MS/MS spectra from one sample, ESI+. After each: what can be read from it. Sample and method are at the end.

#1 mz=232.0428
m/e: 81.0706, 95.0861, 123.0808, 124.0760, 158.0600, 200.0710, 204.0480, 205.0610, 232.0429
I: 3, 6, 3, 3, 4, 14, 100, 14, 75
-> Best ion formula, uncertain: C12H10NO2S+. Confidence 0.63. Retention time: 3.4 min.
Peaks:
158.0600 = C10H8NO+ loss of C2H2OS
200.0710 = C12H10NO2+ loss of S
204.0480 = C11H10NOS+ loss of CO
232.0429 = C12H10NO2S+ (precursor)
Structure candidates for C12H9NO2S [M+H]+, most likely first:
17% 5-phenylsulfanylpyridine-2-carboxylic acid, O=C(O)c1ccc(Sc2ccccc2)cn1
13% 4-phenylsulfanylpyridine-2-carboxylic acid, O=C(O)c1cc(Sc2ccccc2)ccn1
70% none of these

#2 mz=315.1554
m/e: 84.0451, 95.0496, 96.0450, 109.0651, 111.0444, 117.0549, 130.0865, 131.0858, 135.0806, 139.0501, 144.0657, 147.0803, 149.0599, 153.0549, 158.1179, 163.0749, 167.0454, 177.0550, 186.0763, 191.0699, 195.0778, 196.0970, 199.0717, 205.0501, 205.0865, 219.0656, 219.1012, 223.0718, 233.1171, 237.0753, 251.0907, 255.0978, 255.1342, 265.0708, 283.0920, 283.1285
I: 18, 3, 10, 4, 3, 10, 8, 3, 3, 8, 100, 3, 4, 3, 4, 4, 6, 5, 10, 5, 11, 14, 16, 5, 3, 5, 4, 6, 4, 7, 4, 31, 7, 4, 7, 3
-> Best ion formula, uncertain: C14H23N2O6+. Confidence 0.63. Retention time: 3.0 min.
Peaks:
84.0451 = C4H6NO+
96.0450 = C5H6NO+
117.0549 = C5H9O3+ loss of C9H14N2O3
130.0865 = C6H12NO2+ loss of C8H11NO4
139.0501 = C6H7N2O2+ loss of C8H16O4
144.0657 = C6H10NO3+ loss of C8H13NO3
158.1179 = C8H16NO2+ loss of C6H7NO4
167.0454 = C7H7N2O3+ loss of C7H16O3
186.0763 = C8H12NO4+ loss of C6H11NO2
195.0778 = C9H11N2O3+ loss of C5H12O3
196.0970 = C10H14NO3+ loss of C4H9NO3
199.0717 = C8H11N2O4+ loss of C6H12O2
205.0501 = C11H9O4+ loss of C3H14N2O2
219.0656 = C12H11O4+ loss of C2H12N2O2
255.0978 = C11H15N2O5+ loss of C3H8O
255.1342 = C12H19N2O4+ loss of C2H4O2

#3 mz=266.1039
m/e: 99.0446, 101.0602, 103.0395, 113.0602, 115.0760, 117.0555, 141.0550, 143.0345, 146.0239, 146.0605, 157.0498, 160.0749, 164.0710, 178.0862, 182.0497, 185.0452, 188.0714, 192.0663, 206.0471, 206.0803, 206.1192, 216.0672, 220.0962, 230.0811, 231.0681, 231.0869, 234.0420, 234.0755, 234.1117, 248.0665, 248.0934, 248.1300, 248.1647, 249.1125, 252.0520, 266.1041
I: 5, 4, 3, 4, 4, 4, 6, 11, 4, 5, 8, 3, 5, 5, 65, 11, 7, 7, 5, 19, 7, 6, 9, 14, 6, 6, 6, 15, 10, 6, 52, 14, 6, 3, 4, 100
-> Probably not a sample metabolite as such: calcium adduct ion, CaC12H20NO3+. Confidence 0.50. Retention time: 3.4 min.

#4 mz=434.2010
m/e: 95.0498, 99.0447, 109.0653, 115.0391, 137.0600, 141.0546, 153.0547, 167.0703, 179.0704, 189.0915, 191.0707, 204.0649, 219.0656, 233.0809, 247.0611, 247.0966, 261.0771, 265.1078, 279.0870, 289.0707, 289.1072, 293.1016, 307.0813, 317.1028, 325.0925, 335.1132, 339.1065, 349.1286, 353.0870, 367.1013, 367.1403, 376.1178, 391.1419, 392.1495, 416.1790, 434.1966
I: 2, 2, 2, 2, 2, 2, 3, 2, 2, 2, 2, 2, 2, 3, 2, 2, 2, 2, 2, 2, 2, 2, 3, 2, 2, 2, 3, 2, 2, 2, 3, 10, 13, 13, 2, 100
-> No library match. No confident formula. Small ions: 115.0391 C5H7O3+, 109.0653 C7H9O+, 99.0447 C5H7O2+, 95.0498 C6H7O+. Retention time: 3.9 min.

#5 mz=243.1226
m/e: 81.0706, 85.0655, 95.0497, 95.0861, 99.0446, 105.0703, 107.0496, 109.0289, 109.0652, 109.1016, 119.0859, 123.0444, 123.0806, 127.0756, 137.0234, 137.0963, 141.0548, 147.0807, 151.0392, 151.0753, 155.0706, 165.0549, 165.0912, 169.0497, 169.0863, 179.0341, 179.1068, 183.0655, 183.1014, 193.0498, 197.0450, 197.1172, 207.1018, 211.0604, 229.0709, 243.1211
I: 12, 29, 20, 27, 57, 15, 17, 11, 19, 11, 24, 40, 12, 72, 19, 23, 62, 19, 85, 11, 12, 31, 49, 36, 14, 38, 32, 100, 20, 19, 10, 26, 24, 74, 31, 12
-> Ion C12H19O5+, likely [M+H]+ of C12H18O5; structure open. Confidence 0.84. Retention time: 3.5 min.
Peaks:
81.0706 = C6H9+ loss of C6H10O5
85.0655 = C5H9O+ loss of C7H10O4
95.0497 = C6H7O+ loss of C6H12O4
95.0861 = C7H11+ loss of C5H8O5
99.0446 = C5H7O2+ loss of C7H12O3
105.0703 = C8H9+ loss of C4H10O5
107.0496 = C7H7O+ loss of C5H12O4
109.0289 = C6H5O2+ loss of C6H14O3
109.0652 = C7H9O+ loss of C5H10O4
109.1016 = C8H13+ loss of C4H6O5
119.0859 = C9H11+ loss of C3H8O5
123.0444 = C7H7O2+ loss of C5H12O3
123.0806 = C8H11O+ loss of C4H8O4
127.0756 = C7H11O2+ loss of C5H8O3
137.0963 = C9H13O+ loss of C3H6O4
141.0548 = C7H9O3+ loss of C5H10O2
147.0807 = C10H11O+ loss of C2H8O4
151.0753 = C9H11O2+ loss of C3H8O3
155.0706 = C8H11O3+ loss of C4H8O2
165.0549 = C9H9O3+ loss of C3H10O2
165.0912 = C10H13O2+ loss of C2H6O3
169.0497 = C8H9O4+ loss of C4H10O
169.0863 = C9H13O3+ loss of C3H6O2
179.1068 = C11H15O2+ loss of CH2O2 + H2O
183.0655 = C9H11O4+ loss of C3H8O
183.1014 = C10H15O3+ loss of C2H4O2
197.1172 = C11H17O3+ loss of CH2O2
207.1018 = C12H15O3+ loss of 2 H2O
243.1211 = C12H19O5+ (precursor)

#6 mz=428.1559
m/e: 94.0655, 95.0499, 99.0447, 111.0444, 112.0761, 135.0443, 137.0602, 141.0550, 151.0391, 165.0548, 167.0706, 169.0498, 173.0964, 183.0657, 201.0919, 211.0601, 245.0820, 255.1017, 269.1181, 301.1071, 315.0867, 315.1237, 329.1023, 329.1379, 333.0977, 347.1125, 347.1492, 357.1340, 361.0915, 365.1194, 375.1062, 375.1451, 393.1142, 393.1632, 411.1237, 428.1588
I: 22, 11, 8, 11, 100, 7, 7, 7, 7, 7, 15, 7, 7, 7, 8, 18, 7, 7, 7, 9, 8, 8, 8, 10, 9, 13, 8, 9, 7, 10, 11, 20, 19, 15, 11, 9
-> Best ion formula, uncertain: C19H26NO10+. The call may need more than this one scan. Confidence 0.53. Retention time: 3.2 min.
Peaks:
95.0499 = C6H7O+
99.0447 = C5H7O2+
111.0444 = C6H7O2+
135.0443 = C8H7O2+
137.0602 = C8H9O2+
141.0550 = C7H9O3+
151.0391 = C8H7O3+
165.0548 = C9H9O3+
167.0706 = C9H11O3+
169.0498 = C8H9O4+
173.0964 = C12H13O+
183.0657 = C9H11O4+
201.0919 = C13H13O2+
211.0601 = C10H11O5+
245.0820 = C14H13O4+ loss of C5H13NO6
255.1017 = C16H15O3+ loss of C3H11NO7
269.1181 = C17H17O3+ loss of C2H9NO7
301.1071 = C17H17O5+ loss of C2H9NO5
315.0867 = C17H15O6+ loss of C2H11NO4
315.1237 = C18H19O5+ loss of CH7NO5
329.1023 = C18H17O6+ loss of CH9NO4
333.0977 = C17H17O7+ loss of C2H9NO3
347.1125 = C18H19O7+ loss of CH7NO3
361.0915 = C18H17O8+ loss of CH9NO2
428.1588 = C19H26NO10+ (precursor)

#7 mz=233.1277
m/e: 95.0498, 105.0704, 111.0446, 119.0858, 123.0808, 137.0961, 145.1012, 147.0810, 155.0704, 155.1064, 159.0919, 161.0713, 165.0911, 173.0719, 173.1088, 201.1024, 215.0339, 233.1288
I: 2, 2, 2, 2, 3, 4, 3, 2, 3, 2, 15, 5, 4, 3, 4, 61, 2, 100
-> Ion C13H17N2O2+, likely [M+H]+ of C13H16N2O2; structure open. Confidence 0.72. Retention time: 3.1 min.
Peaks:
123.0808 = C8H11O+ loss of C5H6N2O
137.0961 = C9H13O+ loss of C4H4N2O
145.1012 = C11H13+ loss of C2H4N2O2
159.0919 = C10H11N2+ loss of C3H6O2
161.0713 = C9H9N2O+ loss of C4H8O
165.0911 = C10H13O2+ loss of C3H4N2
173.0719 = C10H9N2O+ loss of C3H8O
173.1088 = C11H13N2+ loss of C2H4O2
201.1024 = C12H13N2O+ loss of CH4O
233.1288 = C13H17N2O2+ (precursor)

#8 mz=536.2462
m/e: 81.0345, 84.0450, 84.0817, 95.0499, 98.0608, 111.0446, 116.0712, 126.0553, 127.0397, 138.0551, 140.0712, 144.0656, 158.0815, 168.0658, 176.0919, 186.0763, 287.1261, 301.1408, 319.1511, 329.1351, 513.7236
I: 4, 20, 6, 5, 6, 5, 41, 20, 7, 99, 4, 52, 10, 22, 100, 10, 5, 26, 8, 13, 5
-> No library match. No confident formula. Small ions: 144.0656 C6H10NO3+, 127.0397 C6H7O3+, 126.0553 C6H8NO2+, 116.0712 C5H10NO2+, 111.0446 C6H7O2+, 98.0608 C5H8NO+, 95.0499 C6H7O+, 84.0817 C5H10N+, 84.0450 C4H6NO+. Often a marker: 84.0450 (glutamate or glutamine fragment); isomers are possible. Retention time: 3.0 min.

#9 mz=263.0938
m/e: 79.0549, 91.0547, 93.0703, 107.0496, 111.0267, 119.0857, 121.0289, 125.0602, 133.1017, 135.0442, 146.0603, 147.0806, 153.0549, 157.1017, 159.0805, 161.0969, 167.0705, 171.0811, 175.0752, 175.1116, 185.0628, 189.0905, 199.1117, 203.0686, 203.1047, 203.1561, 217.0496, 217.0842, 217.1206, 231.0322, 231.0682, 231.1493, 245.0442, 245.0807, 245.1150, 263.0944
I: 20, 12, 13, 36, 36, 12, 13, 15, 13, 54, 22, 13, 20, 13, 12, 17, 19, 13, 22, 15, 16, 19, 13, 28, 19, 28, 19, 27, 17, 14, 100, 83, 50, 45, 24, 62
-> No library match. No confident formula. Mass differences fit CH4O to 231.0682. Small ions: 157.1017 C12H13+, 133.1017 C10H13+, 125.0602 C7H9O2+, 119.0857 C9H11+, 107.0496 C7H7O+, 93.0703 C7H9+, 91.0547 C7H7+, 79.0549 C6H7+. Retention time: 3.2 min.

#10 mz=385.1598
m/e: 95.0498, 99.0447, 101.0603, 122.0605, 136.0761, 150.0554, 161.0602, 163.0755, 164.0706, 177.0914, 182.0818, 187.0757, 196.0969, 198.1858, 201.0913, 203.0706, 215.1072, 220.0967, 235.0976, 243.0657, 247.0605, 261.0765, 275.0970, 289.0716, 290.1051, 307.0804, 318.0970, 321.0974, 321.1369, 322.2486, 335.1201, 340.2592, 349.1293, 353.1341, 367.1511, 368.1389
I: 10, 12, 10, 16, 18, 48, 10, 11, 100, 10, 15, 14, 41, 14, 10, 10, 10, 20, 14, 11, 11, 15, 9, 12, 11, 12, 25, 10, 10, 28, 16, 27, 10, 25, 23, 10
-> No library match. Formula candidates: C17H25N2O8+ (81% of fragment height). Mass differences fit H2O to 367.1511, CH4O to 353.1341, C8H13NO5 to 182.0818. Small ions: 136.0761 C8H10NO+, 122.0605 C7H8NO+, 101.0603 C5H9O2+, 99.0447 C5H7O2+, 95.0498 C6H7O+. Often a marker: 136.0761 (tyrosine immonium); isomers are possible. Retention time: 3.0 min.

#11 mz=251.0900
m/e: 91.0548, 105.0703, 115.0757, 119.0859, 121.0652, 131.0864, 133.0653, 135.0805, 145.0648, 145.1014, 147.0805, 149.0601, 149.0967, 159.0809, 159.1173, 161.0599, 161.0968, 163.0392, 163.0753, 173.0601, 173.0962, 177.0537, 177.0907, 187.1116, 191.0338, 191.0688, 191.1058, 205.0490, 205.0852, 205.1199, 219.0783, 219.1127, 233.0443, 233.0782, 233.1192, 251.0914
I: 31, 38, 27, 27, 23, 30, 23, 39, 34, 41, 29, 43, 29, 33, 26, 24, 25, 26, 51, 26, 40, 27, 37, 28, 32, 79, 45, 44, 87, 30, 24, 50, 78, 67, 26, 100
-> Best ion formula, uncertain: C13H15O5+. A better scan would help confirm this. Confidence 0.84. Retention time: 3.0 min.
Peaks:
91.0548 = C7H7+ loss of C6H8O5
105.0703 = C8H9+ loss of C5H6O5
115.0757 = C6H11O2+ loss of C7H4O3
119.0859 = C9H11+ loss of C4H4O5
121.0652 = C8H9O+ loss of C5H6O4
131.0864 = C10H11+ loss of C3H4O5
133.0653 = C9H9O+ loss of C4H6O4
135.0805 = C9H11O+ loss of C4H4O4
145.0648 = C10H9O+ loss of C3H6O4
145.1014 = C11H13+ loss of C2H2O5
147.0805 = C10H11O+ loss of C3H4O4
149.0601 = C9H9O2+ loss of C4H6O3
149.0967 = C10H13O+ loss of C3H2O4
159.0809 = C11H11O+ loss of C2H4O4
161.0599 = C10H9O2+ loss of C3H6O3
161.0968 = C11H13O+ loss of C2H2O4
163.0392 = C9H7O3+ loss of C4H8O2
163.0753 = C10H11O2+ loss of C3H4O3
173.0601 = C11H9O2+ loss of C2H6O3
173.0962 = C12H13O+ loss of CH2O4
177.0907 = C11H13O2+ loss of C2H2O3
191.0338 = C10H7O4+ loss of C3H8O
251.0914 = C13H15O5+ (precursor)

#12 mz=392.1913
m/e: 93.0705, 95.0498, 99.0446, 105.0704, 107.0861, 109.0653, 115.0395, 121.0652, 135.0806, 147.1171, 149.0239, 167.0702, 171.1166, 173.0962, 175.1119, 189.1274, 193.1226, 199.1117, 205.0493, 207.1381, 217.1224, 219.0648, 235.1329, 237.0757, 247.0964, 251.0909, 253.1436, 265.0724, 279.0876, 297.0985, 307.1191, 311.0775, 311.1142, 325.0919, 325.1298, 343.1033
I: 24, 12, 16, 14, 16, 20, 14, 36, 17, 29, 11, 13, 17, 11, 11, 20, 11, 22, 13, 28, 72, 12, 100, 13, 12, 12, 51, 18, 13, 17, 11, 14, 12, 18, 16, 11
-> Best ion formula, uncertain: C17H30NO9+. Confidence 0.83. Retention time: 3.8 min.
Peaks:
93.0705 = C7H9+
95.0498 = C6H7O+
99.0446 = C5H7O2+
105.0704 = C8H9+
107.0861 = C8H11+
109.0653 = C7H9O+
115.0395 = C5H7O3+
121.0652 = C8H9O+
135.0806 = C9H11O+
147.1171 = C11H15+
149.0239 = C8H5O3+
167.0702 = C9H11O3+
171.1166 = C13H15+
173.0962 = C12H13O+
175.1119 = C12H15O+
189.1274 = C13H17O+
193.1226 = C12H17O2+ loss of C5H13NO7
199.1117 = C14H15O+ loss of C3H15NO8
207.1381 = C13H19O2+ loss of C4H11NO7
217.1224 = C14H17O2+ loss of C3H13NO7
235.1329 = C14H19O3+ loss of C3H11NO6
247.0964 = C14H15O4+ loss of C3H15NO5
253.1436 = C14H21O4+ loss of C3H9NO5
279.0876 = C14H15O6+ loss of C3H15NO3
297.0985 = C14H17O7+ loss of C3H13NO2
307.1191 = C16H19O6+ loss of CH11NO3
311.1142 = C15H19O7+ loss of C2H11NO2
325.1298 = C16H21O7+ loss of CH9NO2
Structure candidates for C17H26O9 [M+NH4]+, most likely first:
14% CC(CC=CCC(C)C(CC(=O)O)OC(=O)CC(=O)O)C(O)CC(=O)O
5% COC(=O)CCCCCCC1C(=O)CC(C(C)(O)O)C1C(=O)OC(=O)O
81% none of these

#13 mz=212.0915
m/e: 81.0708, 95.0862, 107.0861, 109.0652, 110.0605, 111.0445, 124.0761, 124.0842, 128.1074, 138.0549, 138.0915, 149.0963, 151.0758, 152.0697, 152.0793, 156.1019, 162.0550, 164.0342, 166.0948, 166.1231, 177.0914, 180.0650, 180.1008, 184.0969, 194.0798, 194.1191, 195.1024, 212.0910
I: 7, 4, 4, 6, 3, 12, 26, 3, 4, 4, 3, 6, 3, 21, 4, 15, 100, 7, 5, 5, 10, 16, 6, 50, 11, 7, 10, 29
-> Best ion formula, uncertain: C10H14NO4+. This ion alone may not settle the call. Confidence 0.89. Retention time: 3.5 min.
Peaks:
81.0708 = C6H9+ loss of C4H5NO4
107.0861 = C8H11+ loss of C2H3NO4
109.0652 = C7H9O+ loss of C3H5NO3
111.0445 = C6H7O2+ loss of C4H7NO2
156.1019 = C8H14NO2+ loss of C2O2
162.0550 = C9H8NO2+ loss of CH6O2
164.0342 = C8H6NO3+ loss of C2H8O
184.0969 = C9H14NO3+ loss of CO
212.0910 = C10H14NO4+ (precursor)

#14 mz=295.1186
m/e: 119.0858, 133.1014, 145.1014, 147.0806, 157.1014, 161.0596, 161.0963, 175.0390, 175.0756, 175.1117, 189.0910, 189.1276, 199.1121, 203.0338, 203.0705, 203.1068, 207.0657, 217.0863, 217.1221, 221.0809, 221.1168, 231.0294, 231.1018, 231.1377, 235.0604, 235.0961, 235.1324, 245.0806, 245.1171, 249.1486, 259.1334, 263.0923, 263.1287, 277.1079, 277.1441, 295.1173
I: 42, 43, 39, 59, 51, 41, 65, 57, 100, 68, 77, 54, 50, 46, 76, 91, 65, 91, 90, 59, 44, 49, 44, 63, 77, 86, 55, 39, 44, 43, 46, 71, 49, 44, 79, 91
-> Best ion formula, uncertain: C15H19O6+. Confidence 0.83. Retention time: 3.9 min.
Peaks:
119.0858 = C9H11+ loss of C6H8O6
133.1014 = C10H13+ loss of C5H6O6
145.1014 = C11H13+ loss of C4H6O6
147.0806 = C10H11O+ loss of C5H8O5
157.1014 = C12H13+ loss of C3H6O6
161.0596 = C10H9O2+ loss of C5H10O4
161.0963 = C11H13O+ loss of C4H6O5
175.0390 = C10H7O3+ loss of C5H12O3
175.0756 = C11H11O2+ loss of C4H8O4
175.1117 = C12H15O+ loss of C3H4O5
189.0910 = C12H13O2+ loss of C3H6O4
189.1276 = C13H17O+ loss of C2H2O5
199.1121 = C14H15O+ loss of CH4O5
203.0705 = C12H11O3+ loss of C3H8O3
203.1068 = C13H15O2+ loss of C2H4O4
207.0657 = C11H11O4+ loss of C4H8O2
217.0863 = C13H13O3+ loss of C2H6O3
221.0809 = C12H13O4+ loss of C3H6O2
231.1018 = C14H15O3+ loss of CH2O2 + H2O
235.0604 = C12H11O5+ loss of C3H8O
263.0923 = C14H15O5+ loss of CH4O
277.1079 = C15H17O5+ loss of H2O
295.1173 = C15H19O6+ (precursor)
Structure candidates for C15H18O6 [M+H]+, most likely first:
18% Merrilactone A, CC12OC3C4(C)C(=O)OCC4(C)C4(CC1O)OC(=O)CC324
82% none of these

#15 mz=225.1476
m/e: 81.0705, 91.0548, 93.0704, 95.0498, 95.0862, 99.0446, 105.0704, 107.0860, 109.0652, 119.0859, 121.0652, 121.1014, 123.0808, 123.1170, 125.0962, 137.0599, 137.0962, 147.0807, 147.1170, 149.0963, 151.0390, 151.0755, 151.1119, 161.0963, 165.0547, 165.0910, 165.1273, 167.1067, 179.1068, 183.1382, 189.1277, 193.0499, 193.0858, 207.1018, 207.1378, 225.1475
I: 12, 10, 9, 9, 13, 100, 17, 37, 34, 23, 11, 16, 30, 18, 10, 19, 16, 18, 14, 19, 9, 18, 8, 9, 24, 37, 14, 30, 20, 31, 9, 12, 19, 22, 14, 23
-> Ion C13H21O3+, likely [M+H]+ of C13H20O3; structure open. Confidence 0.78. Retention time: 3.7 min.
Peaks:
81.0705 = C6H9+ loss of C7H12O3
91.0548 = C7H7+ loss of C6H14O3
93.0704 = C7H9+ loss of C6H12O3
95.0498 = C6H7O+ loss of C7H14O2
95.0862 = C7H11+ loss of C6H10O3
99.0446 = C5H7O2+ loss of C8H14O
105.0704 = C8H9+ loss of C5H12O3
107.0860 = C8H11+ loss of C5H10O3
109.0652 = C7H9O+ loss of C6H12O2
119.0859 = C9H11+ loss of C4H10O3
121.0652 = C8H9O+ loss of C5H12O2
121.1014 = C9H13+ loss of C4H8O3
123.0808 = C8H11O+ loss of C5H10O2
123.1170 = C9H15+ loss of C4H6O3
125.0962 = C8H13O+ loss of C5H8O2
137.0599 = C8H9O2+ loss of C5H12O
137.0962 = C9H13O+ loss of C4H8O2
147.0807 = C10H11O+ loss of C3H10O2
147.1170 = C11H15+ loss of C2H6O3
149.0963 = C10H13O+ loss of C3H8O2
151.0755 = C9H11O2+ loss of C4H10O
151.1119 = C10H15O+ loss of C3H6O2
161.0963 = C11H13O+ loss of C2H8O2
165.0910 = C10H13O2+ loss of C3H8O
165.1273 = C11H17O+ loss of C2H4O2
167.1067 = C10H15O2+ loss of C3H6O
179.1068 = C11H15O2+ loss of C2H6O
183.1382 = C11H19O2+ loss of C2H2O
189.1277 = C13H17O+ loss of 2 H2O
207.1378 = C13H19O2+ loss of H2O
225.1475 = C13H21O3+ (precursor)

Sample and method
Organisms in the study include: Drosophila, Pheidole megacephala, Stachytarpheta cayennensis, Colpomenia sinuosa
Mass spectrometer: Q Exactive
Sample metadata: method: C18 reverse phase, positive mode, Q Exactive; material: seawater dissolved organic matter; extract: methanol (100%); latitude and longitude as deposited: 21.64 N, 158.06 W
Dataset: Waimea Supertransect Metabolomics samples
